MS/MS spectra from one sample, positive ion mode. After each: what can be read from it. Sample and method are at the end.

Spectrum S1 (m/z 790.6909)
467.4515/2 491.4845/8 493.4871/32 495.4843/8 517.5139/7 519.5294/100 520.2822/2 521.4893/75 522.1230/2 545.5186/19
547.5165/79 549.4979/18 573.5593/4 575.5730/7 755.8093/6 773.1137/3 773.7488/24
The ion is C49H92NO6+. A better scan would help confirm this. Retention time: 1586 s.

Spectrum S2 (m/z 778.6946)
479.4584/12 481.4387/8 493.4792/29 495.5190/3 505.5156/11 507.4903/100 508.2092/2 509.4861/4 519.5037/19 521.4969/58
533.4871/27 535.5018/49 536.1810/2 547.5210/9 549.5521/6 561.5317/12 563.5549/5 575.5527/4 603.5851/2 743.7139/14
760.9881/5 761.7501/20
The ion is C48H92NO6+. A better scan would help confirm this. Retention time: 1590 s.

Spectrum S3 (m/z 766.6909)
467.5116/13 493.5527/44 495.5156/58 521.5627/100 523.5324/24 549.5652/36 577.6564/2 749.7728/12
Best ion formula, uncertain: C47H92NO6+. A better scan would help confirm this. Retention time: 1602 s.

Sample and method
Organism: Homo sapiens
MS platform: LTQ Orbitrap Velos
Preparation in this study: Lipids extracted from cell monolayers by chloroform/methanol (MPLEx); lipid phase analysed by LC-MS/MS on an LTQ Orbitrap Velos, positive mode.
Material: hepatocarcinoma cell line cells
Treatment: mock infection (no virus)
Method: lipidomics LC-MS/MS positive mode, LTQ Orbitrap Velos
Extract: chloroform/methanol lipid phase (MPLEx)
Time: 24 h
Dataset: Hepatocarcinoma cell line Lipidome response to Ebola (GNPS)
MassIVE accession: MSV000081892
